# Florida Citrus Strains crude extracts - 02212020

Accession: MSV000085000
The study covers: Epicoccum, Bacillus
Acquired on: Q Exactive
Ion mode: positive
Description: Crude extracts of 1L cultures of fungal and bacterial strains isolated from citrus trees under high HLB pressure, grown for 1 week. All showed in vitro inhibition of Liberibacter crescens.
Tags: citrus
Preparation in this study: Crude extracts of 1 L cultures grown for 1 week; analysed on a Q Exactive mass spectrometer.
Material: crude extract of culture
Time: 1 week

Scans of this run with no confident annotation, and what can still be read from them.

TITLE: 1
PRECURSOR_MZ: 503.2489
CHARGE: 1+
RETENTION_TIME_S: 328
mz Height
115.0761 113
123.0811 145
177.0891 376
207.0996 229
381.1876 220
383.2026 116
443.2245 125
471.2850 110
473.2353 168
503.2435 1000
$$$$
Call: By mass alone: 123.0811 C8H11O+, 115.0761 C6H11O2+.

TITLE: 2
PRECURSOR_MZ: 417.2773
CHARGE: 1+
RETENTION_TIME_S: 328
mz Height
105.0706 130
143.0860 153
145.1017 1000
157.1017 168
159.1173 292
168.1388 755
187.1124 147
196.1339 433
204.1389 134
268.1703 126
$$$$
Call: Ranked ion formulas (unconfirmed): C24H37N2O4+, score 0.71. If right, neutral C24H36N2O4, [M+H]+. Assuming C24H37N2O4+: fragment formulas: 268.1703 C18H22NO+, 204.1389 C13H18NO+, 196.1339 C11H18NO2+, 187.1124 C13H15O+, 168.1388 C10H18NO+, 159.1173 C12H15+, 157.1017 C12H13+, 145.1017 C11H13+, 143.0860 C11H11+, 105.0706 C8H9+.

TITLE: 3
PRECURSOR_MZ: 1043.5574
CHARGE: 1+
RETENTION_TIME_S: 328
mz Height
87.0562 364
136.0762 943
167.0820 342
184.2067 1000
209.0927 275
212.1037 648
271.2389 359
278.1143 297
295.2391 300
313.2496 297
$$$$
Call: [M+H]+ of C48H74N12O14; a weak lead is Iturin A, CC(C)CCCCCCCCC1CC(=O)NC(CC(N)=O)C(=O)NC(Cc2ccc(O)cc2)C(=O)NC(CC(N)=O)C(=O)NC(CCC(N)=O)C(=O)N2CCCC2C(=O)NC(CC(N)=O)C(=O)NC(CO)C(=O)N1 or something close to it. Likely class: Peptidomimetics. (p = 0.52).
Fragment ions: 87.0562 C3H7N2O+; 136.0762 C8H10NO+; 167.0820 C8H11N2O2+; 184.2067 C12H26N+; 209.0927 C10H13N2O3+; 212.1037 C9H14N3O3+; 271.2389 C15H31N2O2+; 278.1143 C13H16N3O4+; 295.2391 C17H31N2O2+; 313.2496 C17H33N2O3+

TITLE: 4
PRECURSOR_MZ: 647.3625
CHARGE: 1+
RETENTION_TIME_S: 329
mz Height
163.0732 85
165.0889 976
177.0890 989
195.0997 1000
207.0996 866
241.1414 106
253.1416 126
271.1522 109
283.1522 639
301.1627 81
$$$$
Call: Ion formula probably C24H47N12O9+. (p = 0.54).
Fragment ions: 163.0732 C6H7N6+; 165.0889 C6H9N6+; 177.0890 C7H9N6+; 195.0997 C7H11N6O+; 207.0996 C8H11N6O+
Candidates for C24H46N12O9 [M+H]+, with the chance of each: 0.33 COCN(COC)c1nc(NCOCNc2nc(N(COC)COC)nc(N(COC)COC)n2)nc(N(COC)COC)n1; 0.67 other

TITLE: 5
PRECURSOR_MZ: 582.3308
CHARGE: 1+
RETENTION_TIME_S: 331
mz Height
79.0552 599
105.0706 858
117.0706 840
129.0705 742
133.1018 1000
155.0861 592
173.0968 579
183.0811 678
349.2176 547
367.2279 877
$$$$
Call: [M+NH4]+ of C30H44O10; a weak lead is Macrolactin R, CC1CCCC=CC=CC(O)CC(O)CC=CC=CC(OC2OC(CO)C(O)C(O)C2O)CC=CC=CC(=O)O1 or something close to it. (p = 0.52).
Fragment ions: 79.0552 C6H7+; 105.0706 C8H9+; 117.0706 C9H9+; 129.0705 C10H9+; 133.1018 C10H13+; 155.0861 C12H11+; 173.0968 C12H13O+; 183.0811 C13H11O+
Candidates for C30H44O10 [M+NH4]+, with the chance of each: 0.35 Macrolactin R, CC1CCCC=CC=CC(O)CC(O)CC=CC=CC(OC2OC(CO)C(O)C(O)C2O)CC=CC=CC(=O)O1; 0.65 other

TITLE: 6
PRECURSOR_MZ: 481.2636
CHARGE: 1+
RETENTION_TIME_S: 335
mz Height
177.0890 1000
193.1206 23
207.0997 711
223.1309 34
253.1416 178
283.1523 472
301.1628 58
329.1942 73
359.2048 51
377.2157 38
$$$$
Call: Not annotated.

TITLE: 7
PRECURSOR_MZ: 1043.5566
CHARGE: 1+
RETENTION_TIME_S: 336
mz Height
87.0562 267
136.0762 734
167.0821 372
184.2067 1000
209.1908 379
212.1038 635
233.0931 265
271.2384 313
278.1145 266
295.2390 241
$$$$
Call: [M+H]+ of C48H74N12O14; a weak lead is Iturin A, CC(C)CCCCCCCCC1CC(=O)NC(CC(N)=O)C(=O)NC(Cc2ccc(O)cc2)C(=O)NC(CC(N)=O)C(=O)NC(CCC(N)=O)C(=O)N2CCCC2C(=O)NC(CC(N)=O)C(=O)NC(CO)C(=O)N1 or something close to it. (p = 0.52).
Fragment ions: 87.0562 C3H7N2O+; 136.0762 C8H10NO+; 167.0821 C8H11N2O2+; 184.2067 C12H26N+; 209.1908 C14H25O+; 212.1038 C9H14N3O3+; 233.0931 C12H13N2O3+; 271.2384 C15H31N2O2+; 278.1145 C13H16N3O4+; 295.2390 C17H31N2O2+

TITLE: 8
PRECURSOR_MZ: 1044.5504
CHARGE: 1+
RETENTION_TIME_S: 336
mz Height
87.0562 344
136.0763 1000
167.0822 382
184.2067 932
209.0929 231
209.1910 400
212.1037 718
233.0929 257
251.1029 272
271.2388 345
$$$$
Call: Ion formula probably C47H74N13O14+. (p = 0.51).
Fragment ions: 87.0562 C3H7N2O+; 136.0763 C8H10NO+; 167.0822 C8H11N2O2+; 184.2067 C12H26N+; 209.0929 C10H13N2O3+; 209.1910 C14H25O+; 212.1037 C9H14N3O3+; 233.0929 C12H13N2O3+; 251.1029 C12H15N2O4+; 271.2388 C15H31N2O2+

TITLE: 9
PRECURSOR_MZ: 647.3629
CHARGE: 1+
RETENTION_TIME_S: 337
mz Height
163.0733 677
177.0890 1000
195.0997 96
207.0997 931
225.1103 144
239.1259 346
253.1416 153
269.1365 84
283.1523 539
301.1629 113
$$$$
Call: Ion formula probably C24H47N12O9+. (p = 0.54).
Fragment ions: 163.0733 C6H7N6+; 177.0890 C7H9N6+; 195.0997 C7H11N6O+; 207.0997 C8H11N6O+; 225.1103 C8H13N6O2+
Candidates for C24H46N12O9 [M+H]+, with the chance of each: 0.33 COCN(COC)c1nc(NCOCNc2nc(N(COC)COC)nc(N(COC)COC)n2)nc(N(COC)COC)n1; 0.67 other

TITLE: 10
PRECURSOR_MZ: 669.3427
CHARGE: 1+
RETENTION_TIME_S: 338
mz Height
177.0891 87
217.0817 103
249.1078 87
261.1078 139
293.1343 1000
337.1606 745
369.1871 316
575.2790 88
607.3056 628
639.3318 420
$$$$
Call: Ion formula probably C24H46N12NaO9+. (p = 0.68).
Fragment ions: 217.0817 C7H10N6NaO+; 607.3056 C22H40N12NaO7+ loss of C2H6O2; 639.3318 C23H44N12NaO8+ loss of CH2O
Candidates for C24H46N12O9 [M+Na]+, with the chance of each: 0.18 COCN(COC)c1nc(NCOCNc2nc(N(COC)COC)nc(N(COC)COC)n2)nc(N(COC)COC)n1; 0.82 other

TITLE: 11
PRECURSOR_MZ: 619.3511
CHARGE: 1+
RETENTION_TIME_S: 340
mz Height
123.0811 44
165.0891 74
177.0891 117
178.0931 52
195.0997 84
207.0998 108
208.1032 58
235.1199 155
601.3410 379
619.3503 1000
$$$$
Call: Neutral losses: H2O to 601.3410. By mass alone: 123.0811 C8H11O+.

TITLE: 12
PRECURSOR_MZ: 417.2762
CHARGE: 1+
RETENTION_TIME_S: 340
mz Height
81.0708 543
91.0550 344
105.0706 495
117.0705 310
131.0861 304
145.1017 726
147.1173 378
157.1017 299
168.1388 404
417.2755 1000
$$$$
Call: Ranked ion formulas (unconfirmed): C24H37N2O4+, score 0.80. If right, neutral C24H36N2O4, [M+H]+. Assuming C24H37N2O4+: peaks explained: 168.1388 C10H18NO+, 157.1017 C12H13+, 147.1173 C11H15+, 145.1017 C11H13+, 131.0861 C10H11+, 117.0705 C9H9+, 105.0706 C8H9+, 91.0550 C7H7+, 81.0708 C6H9+.

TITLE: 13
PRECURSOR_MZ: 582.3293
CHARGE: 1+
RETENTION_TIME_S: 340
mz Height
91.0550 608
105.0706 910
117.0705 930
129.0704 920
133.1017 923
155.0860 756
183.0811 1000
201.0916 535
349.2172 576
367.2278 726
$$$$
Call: [M+NH4]+ of C30H44O10; a weak lead is Macrolactin R, CC1CCCC=CC=CC(O)CC(O)CC=CC=CC(OC2OC(CO)C(O)C(O)C2O)CC=CC=CC(=O)O1 or something close to it. (p = 0.52).
Fragment ions: 91.0550 C7H7+; 105.0706 C8H9+; 117.0705 C9H9+; 129.0704 C10H9+; 133.1017 C10H13+; 155.0860 C12H11+; 183.0811 C13H11O+; 201.0916 C13H13O2+
Candidates for C30H44O10 [M+NH4]+, with the chance of each: 0.35 Macrolactin R, CC1CCCC=CC=CC(O)CC(O)CC=CC=CC(OC2OC(CO)C(O)C(O)C2O)CC=CC=CC(=O)O1; 0.65 other

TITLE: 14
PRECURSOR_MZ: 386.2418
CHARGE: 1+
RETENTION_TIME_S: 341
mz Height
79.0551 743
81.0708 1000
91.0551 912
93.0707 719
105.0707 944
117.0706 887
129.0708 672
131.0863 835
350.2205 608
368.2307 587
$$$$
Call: Ion formula probably C20H33N3NaO3+. Another ion of the same compound would help confirm this. (p = 0.63).
Fragment ions: 79.0551 C6H7+; 81.0708 C6H9+; 91.0551 C7H7+; 93.0707 C7H9+; 105.0707 C8H9+; 117.0706 C9H9+; 129.0708 C10H9+; 131.0863 C10H11+

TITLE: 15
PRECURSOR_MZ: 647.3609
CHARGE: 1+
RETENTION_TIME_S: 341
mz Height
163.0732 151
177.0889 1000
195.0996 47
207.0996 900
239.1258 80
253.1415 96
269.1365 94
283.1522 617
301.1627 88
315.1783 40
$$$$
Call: Ion formula probably C24H47N12O9+. (p = 0.54).
Fragment ions: 163.0732 C6H7N6+; 177.0889 C7H9N6+; 195.0996 C7H11N6O+; 207.0996 C8H11N6O+
Candidates for C24H46N12O9 [M+H]+, with the chance of each: 0.33 COCN(COC)c1nc(NCOCNc2nc(N(COC)COC)nc(N(COC)COC)n2)nc(N(COC)COC)n1; 0.67 other

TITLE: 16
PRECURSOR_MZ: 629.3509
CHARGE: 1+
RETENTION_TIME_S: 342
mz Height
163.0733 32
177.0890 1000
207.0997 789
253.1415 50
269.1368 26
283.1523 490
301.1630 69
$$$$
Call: Ranked ion formulas (unconfirmed): C30H54NaO12+, score 0.24.

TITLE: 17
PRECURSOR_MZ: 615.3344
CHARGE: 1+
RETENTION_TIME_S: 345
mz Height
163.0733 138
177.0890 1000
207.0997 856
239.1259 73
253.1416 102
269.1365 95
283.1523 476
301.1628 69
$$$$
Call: Ranked ion formulas (unconfirmed): C33H52NaO7S+, score 0.38.

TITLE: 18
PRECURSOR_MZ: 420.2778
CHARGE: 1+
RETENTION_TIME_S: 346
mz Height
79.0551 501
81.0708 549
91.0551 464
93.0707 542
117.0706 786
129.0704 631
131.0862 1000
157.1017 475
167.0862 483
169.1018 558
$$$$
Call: Ion formula probably C24H38NO5+. A better scan would help confirm this. (p = 0.85).
Fragment ions: 79.0551 C6H7+; 81.0708 C6H9+; 91.0551 C7H7+; 93.0707 C7H9+; 117.0706 C9H9+; 129.0704 C10H9+; 131.0862 C10H11+; 157.1017 C12H13+; 167.0862 C13H11+; 169.1018 C13H13+

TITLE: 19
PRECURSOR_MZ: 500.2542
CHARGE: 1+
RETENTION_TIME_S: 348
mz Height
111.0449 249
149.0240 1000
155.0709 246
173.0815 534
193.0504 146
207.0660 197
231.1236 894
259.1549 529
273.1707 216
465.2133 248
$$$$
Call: Ranked ion formulas (unconfirmed): C21H42NO10S+, score 0.26. By mass alone: 155.0709 C8H11O3+, 111.0449 C6H7O2+.

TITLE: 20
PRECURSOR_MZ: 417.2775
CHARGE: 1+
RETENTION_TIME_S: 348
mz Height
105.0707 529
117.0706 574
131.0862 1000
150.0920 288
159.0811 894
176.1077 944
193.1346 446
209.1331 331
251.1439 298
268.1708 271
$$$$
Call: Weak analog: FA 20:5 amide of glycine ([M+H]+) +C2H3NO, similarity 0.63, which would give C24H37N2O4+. Ranked ion formulas (unconfirmed): C24H37N2O4+, score 0.31. By mass alone: 150.0920 C9H12NO+, 131.0862 C10H11+, 117.0706 C9H9+, 105.0707 C8H9+.

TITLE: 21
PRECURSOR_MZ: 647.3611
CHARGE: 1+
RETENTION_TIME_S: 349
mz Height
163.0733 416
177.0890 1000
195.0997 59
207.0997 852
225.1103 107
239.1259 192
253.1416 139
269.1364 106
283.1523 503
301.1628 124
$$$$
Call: Ion formula probably C24H47N12O9+. (p = 0.54).
Fragment ions: 163.0733 C6H7N6+; 177.0890 C7H9N6+; 195.0997 C7H11N6O+; 207.0997 C8H11N6O+; 225.1103 C8H13N6O2+
Candidates for C24H46N12O9 [M+H]+, with the chance of each: 0.33 COCN(COC)c1nc(NCOCNc2nc(N(COC)COC)nc(N(COC)COC)n2)nc(N(COC)COC)n1; 0.67 other

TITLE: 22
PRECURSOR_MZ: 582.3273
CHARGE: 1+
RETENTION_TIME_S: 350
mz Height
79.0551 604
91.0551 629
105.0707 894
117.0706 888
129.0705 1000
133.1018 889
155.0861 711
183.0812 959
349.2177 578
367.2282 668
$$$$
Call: [M+NH4]+ of C30H44O10; a weak lead is Macrolactin R, CC1CCCC=CC=CC(O)CC(O)CC=CC=CC(OC2OC(CO)C(O)C(O)C2O)CC=CC=CC(=O)O1 or something close to it. (p = 0.52).
Fragment ions: 79.0551 C6H7+; 91.0551 C7H7+; 105.0707 C8H9+; 117.0706 C9H9+; 129.0705 C10H9+; 133.1018 C10H13+; 155.0861 C12H11+; 183.0812 C13H11O+
Candidates for C30H44O10 [M+NH4]+, with the chance of each: 0.35 Macrolactin R, CC1CCCC=CC=CC(O)CC(O)CC=CC=CC(OC2OC(CO)C(O)C(O)C2O)CC=CC=CC(=O)O1; 0.65 other

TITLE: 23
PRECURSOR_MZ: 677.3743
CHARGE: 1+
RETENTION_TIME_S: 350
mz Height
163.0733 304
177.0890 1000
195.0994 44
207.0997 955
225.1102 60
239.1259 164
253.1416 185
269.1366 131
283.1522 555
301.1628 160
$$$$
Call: Unassigned.

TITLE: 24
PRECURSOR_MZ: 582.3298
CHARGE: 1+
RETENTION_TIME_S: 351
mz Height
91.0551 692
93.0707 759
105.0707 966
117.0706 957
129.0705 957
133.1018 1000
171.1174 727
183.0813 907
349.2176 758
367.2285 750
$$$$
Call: [M+NH4]+ of C30H44O10; a weak lead is Macrolactin R, CC1CCCC=CC=CC(O)CC(O)CC=CC=CC(OC2OC(CO)C(O)C(O)C2O)CC=CC=CC(=O)O1 or something close to it. (p = 0.52).
Fragment ions: 91.0551 C7H7+; 93.0707 C7H9+; 105.0707 C8H9+; 117.0706 C9H9+; 129.0705 C10H9+; 133.1018 C10H13+; 171.1174 C13H15+; 183.0813 C13H11O+
Candidates for C30H44O10 [M+NH4]+, with the chance of each: 0.35 Macrolactin R, CC1CCCC=CC=CC(O)CC(O)CC=CC=CC(OC2OC(CO)C(O)C(O)C2O)CC=CC=CC(=O)O1; 0.65 other

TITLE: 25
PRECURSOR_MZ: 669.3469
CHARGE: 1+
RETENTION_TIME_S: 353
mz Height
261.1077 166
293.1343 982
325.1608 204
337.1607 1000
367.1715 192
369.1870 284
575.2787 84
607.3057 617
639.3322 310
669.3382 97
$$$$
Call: Ion formula probably C24H46N12NaO9+. (p = 0.68).
Fragment ions: 607.3057 C22H40N12NaO7+ loss of C2H6O2; 639.3322 C23H44N12NaO8+ loss of CH2O; 669.3382 C24H46N12NaO9+ precursor
Candidates for C24H46N12O9 [M+Na]+, with the chance of each: 0.18 COCN(COC)c1nc(NCOCNc2nc(N(COC)COC)nc(N(COC)COC)n2)nc(N(COC)COC)n1; 0.82 other

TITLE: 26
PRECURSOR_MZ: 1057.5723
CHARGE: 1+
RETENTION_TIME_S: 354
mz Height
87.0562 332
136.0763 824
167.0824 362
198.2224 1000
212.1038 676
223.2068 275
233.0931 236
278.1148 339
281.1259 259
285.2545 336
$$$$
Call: [M+H]+ of C49H76N12O14; a weak lead is C-15 iturin A, CCC(C)CCCCCCCCC1CC(=O)NC(CC(N)=O)C(=O)NC(Cc2ccc(O)cc2)C(=O)NC(CC(N)=O)C(=O)NC(CCC(N)=O)C(=O)N2CCCC2C(=O)NC(CC(N)=O)C(=O)NC(CO)C(=O)N1 or something close to it. (p = 0.52).
Fragment ions: 87.0562 C3H7N2O+; 136.0763 C8H10NO+; 167.0824 C8H11N2O2+; 198.2224 C13H28N+; 212.1038 C9H14N3O3+; 223.2068 C15H27O+; 233.0931 C12H13N2O3+; 278.1148 C13H16N3O4+; 281.1259 C12H17N4O4+; 285.2545 C16H33N2O2+
Candidates for C49H76N12O14 [M+H]+, with the chance of each: 0.16 Iturin A-4, CC(C)CCCCCCCCCC1CC(O)=NC(CC(N)=O)C(O)=NC(Cc2ccc(O)cc2)C(O)=NC(CC(N)=O)C(O)=NC(CCC(N)=O)C(=O)N2CCCC2C(O)=NC(CC(N)=O)C(O)=NC(CO)C(O)=N1; 0.06 C-15 iturin A, CCC(C)CCCCCCCCC1CC(=O)NC(CC(N)=O)C(=O)NC(Cc2ccc(O)cc2)C(=O)NC(CC(N)=O)C(=O)NC(CCC(N)=O)C(=O)N2CCCC2C(=O)NC(CC(N)=O)C(=O)NC(CO)C(=O)N1; 0.78 other

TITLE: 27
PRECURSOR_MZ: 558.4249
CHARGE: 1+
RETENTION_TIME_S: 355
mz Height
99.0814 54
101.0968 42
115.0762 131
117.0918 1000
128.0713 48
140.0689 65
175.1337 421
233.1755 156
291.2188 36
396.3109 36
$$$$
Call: Tentatively PPG (9), CC(O)COC(C)COC(C)COC(C)COC(C)COC(C)COC(C)COC(C)COC(C)CO (C27H56O10, [M+NH4]+). (p = 0.67).
Fragment ions: 99.0814 C6H11O+; 101.0968 C6H13O+; 115.0762 C6H11O2+; 117.0918 C6H13O2+; 175.1337 C9H19O3+; 233.1755 C12H25O4+
Candidates for C27H56O10 [M+NH4]+, with the chance of each: 0.67 PPG (9), CC(O)COC(C)COC(C)COC(C)COC(C)COC(C)COC(C)COC(C)COC(C)CO; 0.33 other

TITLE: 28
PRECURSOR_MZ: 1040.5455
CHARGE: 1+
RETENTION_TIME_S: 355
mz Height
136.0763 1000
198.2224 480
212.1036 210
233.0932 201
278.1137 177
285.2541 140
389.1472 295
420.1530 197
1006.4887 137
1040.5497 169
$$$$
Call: Ion formula probably C49H74N11O14+. (p = 0.84).
Fragment ions: 136.0763 C8H10NO+; 198.2224 C13H28N+; 212.1036 C9H14N3O3+; 233.0932 C12H13N2O3+; 285.2541 C16H33N2O2+; 1040.5497 C49H74N11O14+ precursor

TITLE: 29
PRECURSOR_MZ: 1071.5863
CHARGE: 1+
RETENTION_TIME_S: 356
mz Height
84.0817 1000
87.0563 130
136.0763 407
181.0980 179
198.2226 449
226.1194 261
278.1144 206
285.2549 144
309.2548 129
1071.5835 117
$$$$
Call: [M+H]+ of C50H78N12O14; a weak lead is CCC(C)CCCCCCCCCC1CC(=O)NC(CC(N)=O)C(=O)NC(Cc2ccc(O)cc2)C(=O)NC(CC(N)=O)C(=O)NC(CCC(N)=O)C(=O)N2CCCC2C(=O)NC(CO)C(=O)NC(CC(N)=O)C(=O)N1 or something close to it. (p = 0.51).
Fragment ions: 84.0817 C5H10N+; 87.0563 C3H7N2O+; 136.0763 C8H10NO+; 181.0980 C9H13N2O2+; 198.2226 C13H28N+; 226.1194 C10H16N3O3+; 278.1144 C13H16N3O4+; 285.2549 C16H33N2O2+; 309.2548 C18H33N2O2+; 1071.5835 C50H79N12O14+ precursor

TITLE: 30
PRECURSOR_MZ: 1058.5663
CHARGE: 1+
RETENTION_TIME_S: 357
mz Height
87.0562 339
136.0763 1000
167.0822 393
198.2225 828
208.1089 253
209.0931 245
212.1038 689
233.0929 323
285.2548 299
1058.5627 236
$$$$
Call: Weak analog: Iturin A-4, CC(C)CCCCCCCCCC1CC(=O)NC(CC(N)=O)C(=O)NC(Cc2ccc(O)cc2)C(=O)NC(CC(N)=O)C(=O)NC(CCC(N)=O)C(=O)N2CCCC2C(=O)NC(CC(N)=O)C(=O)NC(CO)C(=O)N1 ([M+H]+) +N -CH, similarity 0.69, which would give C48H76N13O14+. By mass alone: 167.0822 C8H11N2O2+, 136.0763 C8H10NO+, 87.0562 C3H7N2O+. Possible markers: 136.0763 (tyrosine immonium).

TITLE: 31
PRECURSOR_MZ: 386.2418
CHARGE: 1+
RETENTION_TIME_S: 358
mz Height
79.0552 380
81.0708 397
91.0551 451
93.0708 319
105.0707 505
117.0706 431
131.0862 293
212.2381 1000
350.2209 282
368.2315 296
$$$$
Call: The ion is C24H33O4+. What was isolated is the M+1 isotope of that ion. (p = 0.94)

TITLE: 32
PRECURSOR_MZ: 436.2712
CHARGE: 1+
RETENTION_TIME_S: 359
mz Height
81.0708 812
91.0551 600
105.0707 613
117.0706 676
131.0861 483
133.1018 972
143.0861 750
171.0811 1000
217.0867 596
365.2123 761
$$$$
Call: [M+NH4]+ of C24H34O6; a weak lead is Bamemacrolactin E, CC1CCCC=CC=CC(O)CC(O)C(O)C=CC=CC(O)CC=CC=CC(=O)O1 or something close to it. (p = 0.50).
Fragment ions: 81.0708 C6H9+; 91.0551 C7H7+; 105.0707 C8H9+; 117.0706 C9H9+; 131.0861 C10H11+; 133.1018 C10H13+; 143.0861 C11H11+; 171.0811 C12H11O+; 217.0867 C13H13O3+; 365.2123 C24H29O3+ loss of H9NO3

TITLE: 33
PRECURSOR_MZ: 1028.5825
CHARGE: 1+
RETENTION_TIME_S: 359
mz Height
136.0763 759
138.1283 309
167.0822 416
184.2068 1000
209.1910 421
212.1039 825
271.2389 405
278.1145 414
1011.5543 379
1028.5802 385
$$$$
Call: Neutral losses: NH3 to 1011.5543. By mass alone: 167.0822 C8H11N2O2+, 138.1283 C9H16N+, 136.0763 C8H10NO+. Possible markers: 136.0763 (tyrosine immonium).

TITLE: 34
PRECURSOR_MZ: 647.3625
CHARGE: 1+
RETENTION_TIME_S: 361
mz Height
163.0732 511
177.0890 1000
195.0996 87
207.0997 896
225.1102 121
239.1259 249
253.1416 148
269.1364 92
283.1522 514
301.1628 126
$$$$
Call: Ion formula probably C24H47N12O9+. (p = 0.54).
Fragment ions: 163.0732 C6H7N6+; 177.0890 C7H9N6+; 195.0996 C7H11N6O+; 207.0997 C8H11N6O+; 225.1102 C8H13N6O2+
Candidates for C24H46N12O9 [M+H]+, with the chance of each: 0.33 COCN(COC)c1nc(NCOCNc2nc(N(COC)COC)nc(N(COC)COC)n2)nc(N(COC)COC)n1; 0.67 other
